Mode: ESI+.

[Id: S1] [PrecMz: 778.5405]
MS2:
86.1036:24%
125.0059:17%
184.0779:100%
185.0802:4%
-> Likely formula C44H76NO8P ([M+H]+, ion C44H77NO8P+). Class: Glycerophospholipids. Retention 323 s.
Peak assignments: m/z 184.0779 C12H10NO+

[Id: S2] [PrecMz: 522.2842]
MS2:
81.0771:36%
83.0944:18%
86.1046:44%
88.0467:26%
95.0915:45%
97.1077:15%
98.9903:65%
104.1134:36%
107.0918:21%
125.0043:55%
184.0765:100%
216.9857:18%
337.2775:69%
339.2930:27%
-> Tentative composition C24H45NO9P+. Retention 268 s.

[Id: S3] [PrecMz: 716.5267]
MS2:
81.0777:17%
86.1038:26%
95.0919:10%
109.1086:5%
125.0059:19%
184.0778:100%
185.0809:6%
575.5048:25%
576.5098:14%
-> Tentative composition C39H75NO8P+. Retention 336 s.
Peak assignments: m/z 184.0778 C12H10NO+; m/z 575.5048 C37H67O4+ loss of C2H8NO4P; m/z 576.5098 C33H71NO4P+ loss of C6H4O4

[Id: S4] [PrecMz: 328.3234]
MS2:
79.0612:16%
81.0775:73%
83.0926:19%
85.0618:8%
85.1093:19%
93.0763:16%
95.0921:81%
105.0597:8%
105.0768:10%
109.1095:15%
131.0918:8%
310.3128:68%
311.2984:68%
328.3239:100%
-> Tentative composition C20H42NO2+. Retention 234 s.

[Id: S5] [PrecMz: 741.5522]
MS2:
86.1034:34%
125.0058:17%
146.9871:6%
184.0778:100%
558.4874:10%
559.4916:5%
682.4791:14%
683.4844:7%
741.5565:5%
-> Tentative composition C39H79N2NaO7P+. Retention 294 s.
Peak assignments: m/z 184.0778 C12H10NO+; m/z 682.4791 C36H70NNaO7P+ loss of C3H9N; m/z 741.5565 precursor

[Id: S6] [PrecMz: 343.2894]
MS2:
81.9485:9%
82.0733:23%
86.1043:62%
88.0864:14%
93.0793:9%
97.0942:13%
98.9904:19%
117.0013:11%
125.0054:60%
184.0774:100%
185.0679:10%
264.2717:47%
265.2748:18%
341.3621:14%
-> Not annotated. Retention 300 s.

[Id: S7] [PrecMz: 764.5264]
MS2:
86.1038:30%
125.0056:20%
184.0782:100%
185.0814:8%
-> Likely formula C43H74NO8P ([M+H]+, ion C43H75NO8P+). This scan alone may not settle the call. Retention 315 s.
Peak assignments: m/z 184.0782 C12H10NO+

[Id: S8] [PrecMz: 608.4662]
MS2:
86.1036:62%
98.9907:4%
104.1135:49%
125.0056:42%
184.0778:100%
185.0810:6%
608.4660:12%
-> Probably PC O-24:0, C32H66NO7P, as [M+H]+. Some main peaks are unassigned, so the spectrum may be mixed. Retention 263 s.

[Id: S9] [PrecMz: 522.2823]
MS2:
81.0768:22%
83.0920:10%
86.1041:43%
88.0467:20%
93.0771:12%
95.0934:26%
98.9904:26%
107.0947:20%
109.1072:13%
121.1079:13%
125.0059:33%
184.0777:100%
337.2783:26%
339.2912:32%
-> Tentative composition C24H45NO9P+. Retention 280 s.

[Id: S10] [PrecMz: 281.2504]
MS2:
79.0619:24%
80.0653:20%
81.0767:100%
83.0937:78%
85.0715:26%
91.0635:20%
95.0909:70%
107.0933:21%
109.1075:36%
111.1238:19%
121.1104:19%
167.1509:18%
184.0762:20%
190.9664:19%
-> Not annotated. Retention 234 s.

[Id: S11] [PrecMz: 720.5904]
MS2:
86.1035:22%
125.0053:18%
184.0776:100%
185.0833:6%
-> Probably PC O-32:0, C40H82NO7P, as [M+H]+. This scan alone may not settle the call. Retention 254 s.
Peak assignments: m/z 184.0776 C12H10NO+

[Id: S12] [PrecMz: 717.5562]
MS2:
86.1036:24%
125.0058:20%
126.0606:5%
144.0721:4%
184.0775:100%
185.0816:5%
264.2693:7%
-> Tentative composition C39H78N2O7P+. Retention 266 s.
Peak assignments: m/z 184.0775 C12H10NO+; m/z 264.2693 C18H34N+

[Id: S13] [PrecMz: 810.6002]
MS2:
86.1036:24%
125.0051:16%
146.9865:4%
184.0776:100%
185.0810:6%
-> Likely formula C46H84NO8P ([M+H]+, ion C46H85NO8P+). This scan alone may not settle the call. Retention 297 s.
Peak assignments: m/z 184.0776 C12H10NO+

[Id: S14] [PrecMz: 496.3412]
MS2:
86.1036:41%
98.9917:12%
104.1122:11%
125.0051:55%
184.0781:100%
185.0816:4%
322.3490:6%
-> Ion formula C24H51NO7P+; adduct and structure open. Some main peaks are unassigned, so the spectrum may be mixed. Retention 227 s.

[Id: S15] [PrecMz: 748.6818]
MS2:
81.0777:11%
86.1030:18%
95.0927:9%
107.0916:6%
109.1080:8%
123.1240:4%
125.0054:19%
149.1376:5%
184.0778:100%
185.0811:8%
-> Tentative composition C47H90NO5+. Retention 250 s.
Peak assignments: m/z 184.0778 C12H10NO+

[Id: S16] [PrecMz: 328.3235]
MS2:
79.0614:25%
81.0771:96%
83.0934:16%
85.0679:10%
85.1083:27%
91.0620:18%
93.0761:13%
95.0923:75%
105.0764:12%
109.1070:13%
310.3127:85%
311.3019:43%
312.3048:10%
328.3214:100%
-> Tentative composition C20H42NO2+. Retention 233 s.

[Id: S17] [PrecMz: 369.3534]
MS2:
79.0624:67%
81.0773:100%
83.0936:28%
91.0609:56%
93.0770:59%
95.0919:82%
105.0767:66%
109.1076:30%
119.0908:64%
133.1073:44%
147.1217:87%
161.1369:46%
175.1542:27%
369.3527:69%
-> Ion formula C27H45+; adduct and structure open. This scan alone may not settle the call. Some main peaks are unassigned, so the spectrum may be mixed. Retention 329 s.

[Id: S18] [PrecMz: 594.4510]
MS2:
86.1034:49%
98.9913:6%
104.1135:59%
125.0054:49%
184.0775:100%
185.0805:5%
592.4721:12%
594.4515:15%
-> Tentative composition C31H65NO7P+. This scan alone may not settle the call. Some main peaks are unassigned, so the spectrum may be mixed. Retention 253 s.

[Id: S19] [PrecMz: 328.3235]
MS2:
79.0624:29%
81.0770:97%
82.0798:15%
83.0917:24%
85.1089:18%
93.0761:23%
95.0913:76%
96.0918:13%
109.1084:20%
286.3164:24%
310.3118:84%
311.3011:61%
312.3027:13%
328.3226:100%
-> Tentative composition C20H42NO2+. Retention 232 s.

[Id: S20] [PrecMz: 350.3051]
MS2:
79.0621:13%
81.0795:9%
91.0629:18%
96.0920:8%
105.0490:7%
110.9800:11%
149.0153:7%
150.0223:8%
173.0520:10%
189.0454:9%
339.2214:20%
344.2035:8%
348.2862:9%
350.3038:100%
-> Tentative composition C22H40NO2+. This scan alone may not settle the call. Retention 232 s.

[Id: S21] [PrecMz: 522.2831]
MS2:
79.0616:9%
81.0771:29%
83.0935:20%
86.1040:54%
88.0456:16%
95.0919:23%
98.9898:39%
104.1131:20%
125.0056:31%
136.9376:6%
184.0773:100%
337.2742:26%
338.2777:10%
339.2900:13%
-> Tentative composition C24H45NO9P+. Some main peaks are unassigned, so the spectrum may be mixed. Retention 258 s.

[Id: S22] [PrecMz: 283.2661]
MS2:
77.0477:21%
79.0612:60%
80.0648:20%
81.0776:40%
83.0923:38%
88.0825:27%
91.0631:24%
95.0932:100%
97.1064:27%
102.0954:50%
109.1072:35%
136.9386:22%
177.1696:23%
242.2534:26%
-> No annotation. Retention 253 s.

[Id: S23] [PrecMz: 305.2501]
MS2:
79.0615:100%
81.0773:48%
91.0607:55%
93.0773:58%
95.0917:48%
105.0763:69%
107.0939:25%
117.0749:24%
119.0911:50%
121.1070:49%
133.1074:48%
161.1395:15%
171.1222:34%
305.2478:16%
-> No annotation. Retention 232 s.

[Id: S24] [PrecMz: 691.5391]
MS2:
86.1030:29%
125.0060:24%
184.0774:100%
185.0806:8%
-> Tentative composition C37H76N2O7P+. Retention 261 s.
Peak assignments: m/z 184.0774 C12H10NO+

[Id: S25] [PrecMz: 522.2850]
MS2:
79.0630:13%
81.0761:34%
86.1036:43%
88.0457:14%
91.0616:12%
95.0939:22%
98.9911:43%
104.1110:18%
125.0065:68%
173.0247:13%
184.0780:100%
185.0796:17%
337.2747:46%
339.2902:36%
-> Tentative composition C24H45NO9P+. Retention 259 s.

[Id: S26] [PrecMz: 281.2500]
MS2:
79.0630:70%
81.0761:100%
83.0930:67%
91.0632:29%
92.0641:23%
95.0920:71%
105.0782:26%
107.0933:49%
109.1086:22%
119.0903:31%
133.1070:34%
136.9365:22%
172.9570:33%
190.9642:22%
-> Unassigned. Retention 232 s.

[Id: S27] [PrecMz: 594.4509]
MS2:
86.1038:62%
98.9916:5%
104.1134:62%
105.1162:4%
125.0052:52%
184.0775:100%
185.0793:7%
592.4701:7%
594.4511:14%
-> Tentative composition C31H65NO7P+. This scan alone may not settle the call. Some main peaks are unassigned, so the spectrum may be mixed. Retention 251 s.

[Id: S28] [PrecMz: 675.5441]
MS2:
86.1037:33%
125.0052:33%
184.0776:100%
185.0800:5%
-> Probably SM 32:1;O2, C37H75N2O6P, as [M+H]+. This scan alone may not settle the call. Retention 267 s.
Peak assignments: m/z 184.0776 C12H10NO+

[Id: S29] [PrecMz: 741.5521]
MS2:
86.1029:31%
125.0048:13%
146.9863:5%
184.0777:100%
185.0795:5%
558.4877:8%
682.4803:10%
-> Tentative composition C39H79N2NaO7P+. Retention 293 s.
Peak assignments: m/z 146.9863 C4H4O4P+; m/z 184.0777 C12H10NO+; m/z 682.4803 C36H70NNaO7P+ loss of C3H9N

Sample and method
Organism or sample type: Mus musculus
Instrument: impact
Preparation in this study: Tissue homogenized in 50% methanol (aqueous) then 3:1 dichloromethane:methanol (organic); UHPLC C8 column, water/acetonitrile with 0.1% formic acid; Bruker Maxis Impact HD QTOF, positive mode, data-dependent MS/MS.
Run details: material: ear tissue, lesion site or matched center; treatment: Leishmania major infection; extract: organic (dichloromethane:methanol 3:1); time: 8 weeks post-infection
Dataset: Leishmania major ear infection Apr 2017
Tags: cutaneous leishmaniasis, ear
MassIVE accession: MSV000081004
